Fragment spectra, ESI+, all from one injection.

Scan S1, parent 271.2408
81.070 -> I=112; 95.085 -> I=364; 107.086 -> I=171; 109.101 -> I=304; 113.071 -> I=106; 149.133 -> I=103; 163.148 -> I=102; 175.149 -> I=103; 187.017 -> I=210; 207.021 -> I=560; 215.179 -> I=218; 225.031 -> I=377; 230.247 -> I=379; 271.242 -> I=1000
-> Losses from the precursor: C4H8 to 215.179. Main product ions: 109.101 C8H13+, 95.085 C7H11+. Composition C20H31+; not identified further. (p = 1.00). RT 5.9 min.

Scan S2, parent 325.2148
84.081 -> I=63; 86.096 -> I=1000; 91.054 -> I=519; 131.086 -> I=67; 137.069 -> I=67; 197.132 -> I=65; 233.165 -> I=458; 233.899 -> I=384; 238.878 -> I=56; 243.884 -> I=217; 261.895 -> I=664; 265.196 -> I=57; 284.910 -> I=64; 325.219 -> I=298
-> By mass alone: 131.086 C10H11+, 91.054 C7H7+, 86.096 C5H12N+. Possible markers: 91.054 (benzyl or tropylium), 86.096 (leucine or isoleucine immonium). No confident formula. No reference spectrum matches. RT 6.4 min.

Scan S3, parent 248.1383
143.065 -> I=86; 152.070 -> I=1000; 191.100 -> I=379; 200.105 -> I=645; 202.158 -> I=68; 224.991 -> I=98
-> Ion C13H18N3O2+, likely [M+H]+ of C13H17N3O2; structure open. RT 6.6 min.

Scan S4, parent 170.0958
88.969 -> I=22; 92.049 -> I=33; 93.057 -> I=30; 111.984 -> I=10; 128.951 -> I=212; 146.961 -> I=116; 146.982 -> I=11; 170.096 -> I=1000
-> Losses from the precursor: C6H6 to 92.049. Composition C12H12N+; not identified further. RT 6.8 min.

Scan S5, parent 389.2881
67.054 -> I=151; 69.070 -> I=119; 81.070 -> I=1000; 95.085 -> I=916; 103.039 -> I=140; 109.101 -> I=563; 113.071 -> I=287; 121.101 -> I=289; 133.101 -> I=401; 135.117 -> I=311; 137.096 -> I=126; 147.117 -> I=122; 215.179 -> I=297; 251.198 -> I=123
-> Fragments: 109.101 C8H13+, 95.085 C7H11+, 81.070 C6H9+. Tentatively the lipid MG 18:1;O2 (C21H40O6, [M+H]+). (p = 0.53). RT 6.9 min.

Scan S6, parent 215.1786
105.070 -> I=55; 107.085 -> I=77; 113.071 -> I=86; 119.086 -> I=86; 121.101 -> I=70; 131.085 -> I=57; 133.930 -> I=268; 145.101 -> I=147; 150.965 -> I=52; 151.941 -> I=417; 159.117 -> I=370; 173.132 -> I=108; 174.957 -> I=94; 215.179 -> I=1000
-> Losses from the precursor: C3H6 to 173.132, C4H8 to 159.117. Main product ions: 173.132 C13H17+, 159.117 C12H15+, 145.101 C11H13+. Composition C16H23+; not identified further. (p = 1.00). RT 7.3 min.

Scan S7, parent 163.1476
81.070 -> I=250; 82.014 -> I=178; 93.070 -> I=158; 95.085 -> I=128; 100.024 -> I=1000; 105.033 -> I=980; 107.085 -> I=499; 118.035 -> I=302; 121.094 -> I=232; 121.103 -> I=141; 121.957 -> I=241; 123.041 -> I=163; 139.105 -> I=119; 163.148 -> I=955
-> Losses from the precursor: C4H8 to 107.085, C5H8 to 95.085. Composition C12H19+; not identified further. This scan alone may not settle the call. Some main peaks are unassigned, so the spectrum may be mixed. RT 7.3 min.

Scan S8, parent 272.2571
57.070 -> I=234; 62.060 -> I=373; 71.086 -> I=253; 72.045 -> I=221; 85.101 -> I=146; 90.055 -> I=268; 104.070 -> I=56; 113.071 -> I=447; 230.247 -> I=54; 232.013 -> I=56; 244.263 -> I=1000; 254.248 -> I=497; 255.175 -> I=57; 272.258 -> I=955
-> Losses from the precursor: H2O to 254.248, CO to 244.263. Fragment formulas: 254.248 C16H32NO+, 244.263 C15H34NO+, 90.055 C3H8NO2+, 62.060 C2H8NO+. Ion C16H34NO2+, likely [M+H]+ of C16H33NO2; structure open. (p = 0.83). RT 7.5 min.

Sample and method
Sample origin: Ursus arctos
Instrument: Q Exactive
Study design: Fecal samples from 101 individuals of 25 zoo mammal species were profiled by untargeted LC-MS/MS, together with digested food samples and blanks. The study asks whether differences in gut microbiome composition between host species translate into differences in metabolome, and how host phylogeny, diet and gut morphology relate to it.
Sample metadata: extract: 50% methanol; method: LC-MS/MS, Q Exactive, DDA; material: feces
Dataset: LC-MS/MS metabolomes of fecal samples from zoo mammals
Keywords: Feces
